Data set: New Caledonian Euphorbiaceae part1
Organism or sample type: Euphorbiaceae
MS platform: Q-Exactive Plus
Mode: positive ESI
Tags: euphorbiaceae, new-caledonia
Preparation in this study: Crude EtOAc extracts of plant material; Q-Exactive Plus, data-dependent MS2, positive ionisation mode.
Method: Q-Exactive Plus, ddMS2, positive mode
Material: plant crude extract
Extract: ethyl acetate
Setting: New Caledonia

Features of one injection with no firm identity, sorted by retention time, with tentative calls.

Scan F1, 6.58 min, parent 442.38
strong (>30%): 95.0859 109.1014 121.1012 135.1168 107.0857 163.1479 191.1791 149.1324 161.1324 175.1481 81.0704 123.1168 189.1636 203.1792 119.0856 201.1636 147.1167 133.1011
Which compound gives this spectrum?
Fragments with one fitting formula: 163.1479 C12H19+, 161.1324 C12H17+, 149.1324 C11H17+, 147.1167 C11H15+, 133.1011 C10H13+, 123.1168 C9H15+, 119.0856 C9H11+, 109.1014 C8H13+, 107.0857 C8H11+, 95.0859 C7H11+, 81.0704 C6H9+.

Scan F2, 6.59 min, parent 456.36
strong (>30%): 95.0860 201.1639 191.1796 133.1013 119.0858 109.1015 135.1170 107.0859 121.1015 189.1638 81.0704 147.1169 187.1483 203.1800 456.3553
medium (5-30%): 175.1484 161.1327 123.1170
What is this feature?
Fragments with one fitting formula: 161.1327 C12H17+, 147.1169 C11H15+, 133.1013 C10H13+, 123.1170 C9H15+, 119.0858 C9H11+, 109.1015 C8H13+, 107.0859 C8H11+, 95.0860 C7H11+, 81.0704 C6H9+.

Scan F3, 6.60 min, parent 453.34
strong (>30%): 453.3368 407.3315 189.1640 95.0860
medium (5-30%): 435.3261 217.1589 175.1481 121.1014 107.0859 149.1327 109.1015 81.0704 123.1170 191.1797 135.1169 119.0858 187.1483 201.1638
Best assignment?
Fragments with one fitting formula: 149.1327 C11H17+, 123.1170 C9H15+, 119.0858 C9H11+, 109.1015 C8H13+, 107.0859 C8H11+, 95.0860 C7H11+, 81.0704 C6H9+.

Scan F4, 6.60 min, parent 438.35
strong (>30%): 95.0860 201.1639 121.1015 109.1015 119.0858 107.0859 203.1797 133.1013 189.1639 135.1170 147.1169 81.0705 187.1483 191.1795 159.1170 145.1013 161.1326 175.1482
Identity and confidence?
Fragments with one fitting formula: 161.1326 C12H17+, 159.1170 C12H15+, 147.1169 C11H15+, 145.1013 C11H13+, 133.1013 C10H13+, 119.0858 C9H11+, 109.1015 C8H13+, 107.0859 C8H11+, 95.0860 C7H11+, 81.0705 C6H9+.

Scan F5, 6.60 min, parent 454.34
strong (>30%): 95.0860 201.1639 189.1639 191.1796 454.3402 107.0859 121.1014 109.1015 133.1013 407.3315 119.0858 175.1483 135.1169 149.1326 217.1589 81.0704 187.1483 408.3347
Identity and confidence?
Composition C30H45O3+; not identified further. The selected precursor is its M+1 isotope peak.

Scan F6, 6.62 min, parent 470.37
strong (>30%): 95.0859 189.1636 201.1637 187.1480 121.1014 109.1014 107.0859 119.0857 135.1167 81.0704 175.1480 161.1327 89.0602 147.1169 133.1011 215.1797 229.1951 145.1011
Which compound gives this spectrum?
C31H49O3+; most likely C31H48O3 as [M+H]+. No structure assigned. Likely class: Prenol lipids. The selected precursor is its M+1 isotope peak.

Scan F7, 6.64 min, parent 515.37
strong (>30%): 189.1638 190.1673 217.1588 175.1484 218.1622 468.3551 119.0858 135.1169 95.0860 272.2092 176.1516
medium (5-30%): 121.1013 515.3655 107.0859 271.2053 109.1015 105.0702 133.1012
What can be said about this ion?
Fragments with one fitting formula: 133.1012 C10H13+, 119.0858 C9H11+, 109.1015 C8H13+, 107.0859 C8H11+, 105.0702 C8H9+, 95.0860 C7H11+.

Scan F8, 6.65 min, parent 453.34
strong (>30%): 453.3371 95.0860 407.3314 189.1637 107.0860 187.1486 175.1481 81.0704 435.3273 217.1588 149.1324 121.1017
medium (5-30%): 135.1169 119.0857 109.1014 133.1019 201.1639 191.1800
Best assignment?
Fragments with one fitting formula: 149.1324 C11H17+, 133.1019 C10H13+, 119.0857 C9H11+, 109.1014 C8H13+, 107.0860 C8H11+, 95.0860 C7H11+, 81.0704 C6H9+.

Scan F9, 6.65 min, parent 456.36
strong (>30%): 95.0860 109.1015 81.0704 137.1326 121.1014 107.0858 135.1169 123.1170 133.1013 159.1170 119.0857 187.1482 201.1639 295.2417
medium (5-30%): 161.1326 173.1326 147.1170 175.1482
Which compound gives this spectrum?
Fragments with one fitting formula: 173.1326 C13H17+, 161.1326 C12H17+, 159.1170 C12H15+, 147.1170 C11H15+, 137.1326 C10H17+, 133.1013 C10H13+, 123.1170 C9H15+, 119.0857 C9H11+, 109.1015 C8H13+, 107.0858 C8H11+, 95.0860 C7H11+, 81.0704 C6H9+.

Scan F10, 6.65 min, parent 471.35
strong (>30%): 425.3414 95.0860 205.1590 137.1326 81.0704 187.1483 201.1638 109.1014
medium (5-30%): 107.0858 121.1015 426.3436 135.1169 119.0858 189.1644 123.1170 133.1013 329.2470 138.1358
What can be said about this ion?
Fragments with one fitting formula: 137.1326 C10H17+, 133.1013 C10H13+, 123.1170 C9H15+, 119.0858 C9H11+, 109.1014 C8H13+, 107.0858 C8H11+, 95.0860 C7H11+, 81.0704 C6H9+.

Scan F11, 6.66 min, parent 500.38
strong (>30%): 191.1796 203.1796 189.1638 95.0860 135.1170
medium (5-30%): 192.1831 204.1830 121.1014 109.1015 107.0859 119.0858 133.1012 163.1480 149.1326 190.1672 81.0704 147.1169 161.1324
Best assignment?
Fragments with one fitting formula: 163.1480 C12H19+, 161.1324 C12H17+, 149.1326 C11H17+, 147.1169 C11H15+, 133.1012 C10H13+, 119.0858 C9H11+, 109.1015 C8H13+, 107.0859 C8H11+, 95.0860 C7H11+, 81.0704 C6H9+.

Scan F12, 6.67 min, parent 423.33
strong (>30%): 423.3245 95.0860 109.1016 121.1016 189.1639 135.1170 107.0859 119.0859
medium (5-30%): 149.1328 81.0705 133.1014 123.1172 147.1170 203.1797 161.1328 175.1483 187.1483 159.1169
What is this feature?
Fragments with one fitting formula: 161.1328 C12H17+, 159.1169 C12H15+, 149.1328 C11H17+, 147.1170 C11H15+, 133.1014 C10H13+, 123.1172 C9H15+, 119.0859 C9H11+, 109.1016 C8H13+, 107.0859 C8H11+, 95.0860 C7H11+, 81.0705 C6H9+.

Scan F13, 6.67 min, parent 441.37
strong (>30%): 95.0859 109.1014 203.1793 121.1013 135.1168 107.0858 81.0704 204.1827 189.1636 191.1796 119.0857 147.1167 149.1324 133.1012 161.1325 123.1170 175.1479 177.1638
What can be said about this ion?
Fragments with one fitting formula: 161.1325 C12H17+, 149.1324 C11H17+, 147.1167 C11H15+, 133.1012 C10H13+, 123.1170 C9H15+, 119.0857 C9H11+, 109.1014 C8H13+, 107.0858 C8H11+, 95.0859 C7H11+, 81.0704 C6H9+.

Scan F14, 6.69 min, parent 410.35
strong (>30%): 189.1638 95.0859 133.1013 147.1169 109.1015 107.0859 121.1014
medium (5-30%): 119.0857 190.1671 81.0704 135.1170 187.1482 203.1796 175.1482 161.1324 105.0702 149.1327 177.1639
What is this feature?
Composition C29H45O+; not identified further. The selected precursor is its M+1 isotope peak.

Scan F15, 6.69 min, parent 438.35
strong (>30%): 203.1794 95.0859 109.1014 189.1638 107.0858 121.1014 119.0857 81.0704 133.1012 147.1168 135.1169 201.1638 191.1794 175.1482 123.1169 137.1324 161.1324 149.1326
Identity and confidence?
Fragments with one fitting formula: 161.1324 C12H17+, 149.1326 C11H17+, 147.1168 C11H15+, 137.1324 C10H17+, 133.1012 C10H13+, 123.1169 C9H15+, 119.0857 C9H11+, 109.1014 C8H13+, 107.0858 C8H11+, 95.0859 C7H11+, 81.0704 C6H9+.

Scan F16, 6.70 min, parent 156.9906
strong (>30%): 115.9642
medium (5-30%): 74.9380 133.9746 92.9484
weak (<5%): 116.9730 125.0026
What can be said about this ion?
Likely inorganic or metal-containing ion.

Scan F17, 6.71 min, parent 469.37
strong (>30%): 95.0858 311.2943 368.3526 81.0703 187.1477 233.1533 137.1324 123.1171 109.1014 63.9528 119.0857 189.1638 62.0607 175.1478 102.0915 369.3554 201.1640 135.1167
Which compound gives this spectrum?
Fragments with one fitting formula: 137.1324 C10H17+, 123.1171 C9H15+, 119.0857 C9H11+, 109.1014 C8H13+, 102.0915 C5H12NO+, 95.0858 C7H11+, 81.0703 C6H9+.

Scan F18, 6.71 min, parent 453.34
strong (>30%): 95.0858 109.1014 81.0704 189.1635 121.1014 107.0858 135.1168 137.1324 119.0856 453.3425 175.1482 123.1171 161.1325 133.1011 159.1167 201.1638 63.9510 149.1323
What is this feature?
Fragments with one fitting formula: 161.1325 C12H17+, 159.1167 C12H15+, 149.1323 C11H17+, 137.1324 C10H17+, 133.1011 C10H13+, 123.1171 C9H15+, 119.0856 C9H11+, 109.1014 C8H13+, 107.0858 C8H11+, 95.0858 C7H11+, 81.0704 C6H9+.

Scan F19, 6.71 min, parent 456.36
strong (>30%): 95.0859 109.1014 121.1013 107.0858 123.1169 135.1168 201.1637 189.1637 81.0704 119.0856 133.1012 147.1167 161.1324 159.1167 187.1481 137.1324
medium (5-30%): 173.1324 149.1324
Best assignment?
Fragments with one fitting formula: 173.1324 C13H17+, 161.1324 C12H17+, 159.1167 C12H15+, 149.1324 C11H17+, 147.1167 C11H15+, 137.1324 C10H17+, 133.1012 C10H13+, 123.1169 C9H15+, 119.0856 C9H11+, 109.1014 C8H13+, 107.0858 C8H11+, 95.0859 C7H11+, 81.0704 C6H9+.

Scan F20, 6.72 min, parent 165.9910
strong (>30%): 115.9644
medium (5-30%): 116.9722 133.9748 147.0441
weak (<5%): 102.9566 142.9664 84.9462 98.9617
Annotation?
Likely inorganic or metal-containing ion.

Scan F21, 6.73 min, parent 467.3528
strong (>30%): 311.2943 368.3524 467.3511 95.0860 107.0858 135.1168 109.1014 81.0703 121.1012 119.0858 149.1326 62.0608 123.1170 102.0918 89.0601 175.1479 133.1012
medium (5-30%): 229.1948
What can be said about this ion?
Fragments with one fitting formula: 149.1326 C11H17+, 133.1012 C10H13+, 123.1170 C9H15+, 119.0858 C9H11+, 109.1014 C8H13+, 107.0858 C8H11+, 102.0918 C5H12NO+, 95.0860 C7H11+, 89.0601 C4H9O2+, 81.0703 C6H9+. Commonly read as 89.0601 (polyethylene glycol unit), though other structures fit.

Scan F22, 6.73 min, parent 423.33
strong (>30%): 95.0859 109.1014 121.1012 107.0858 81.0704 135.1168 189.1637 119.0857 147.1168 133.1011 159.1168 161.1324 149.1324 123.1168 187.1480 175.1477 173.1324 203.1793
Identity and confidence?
Fragments with one fitting formula: 173.1324 C13H17+, 161.1324 C12H17+, 159.1168 C12H15+, 149.1324 C11H17+, 147.1168 C11H15+, 133.1011 C10H13+, 123.1168 C9H15+, 119.0857 C9H11+, 109.1014 C8H13+, 107.0858 C8H11+, 95.0859 C7H11+, 81.0704 C6H9+.

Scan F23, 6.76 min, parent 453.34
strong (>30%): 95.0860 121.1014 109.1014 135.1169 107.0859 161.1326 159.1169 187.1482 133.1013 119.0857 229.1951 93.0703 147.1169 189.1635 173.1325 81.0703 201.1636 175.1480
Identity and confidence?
Fragments with one fitting formula: 173.1325 C13H17+, 161.1326 C12H17+, 159.1169 C12H15+, 147.1169 C11H15+, 133.1013 C10H13+, 119.0857 C9H11+, 109.1014 C8H13+, 107.0859 C8H11+, 95.0860 C7H11+, 93.0703 C7H9+, 81.0703 C6H9+.

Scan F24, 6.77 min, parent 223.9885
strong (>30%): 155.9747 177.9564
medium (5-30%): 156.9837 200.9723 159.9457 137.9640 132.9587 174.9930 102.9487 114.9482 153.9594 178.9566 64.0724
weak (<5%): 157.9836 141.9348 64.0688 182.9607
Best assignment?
Likely inorganic or metal-containing ion.

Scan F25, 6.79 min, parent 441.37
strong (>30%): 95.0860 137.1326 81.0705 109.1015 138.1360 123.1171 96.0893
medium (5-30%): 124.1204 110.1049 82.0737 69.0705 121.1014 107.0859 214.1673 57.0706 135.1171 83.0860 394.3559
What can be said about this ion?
Fragments with one fitting formula: 137.1326 C10H17+, 123.1171 C9H15+, 109.1015 C8H13+, 107.0859 C8H11+, 95.0860 C7H11+, 83.0860 C6H11+, 81.0705 C6H9+, 69.0705 C5H9+.
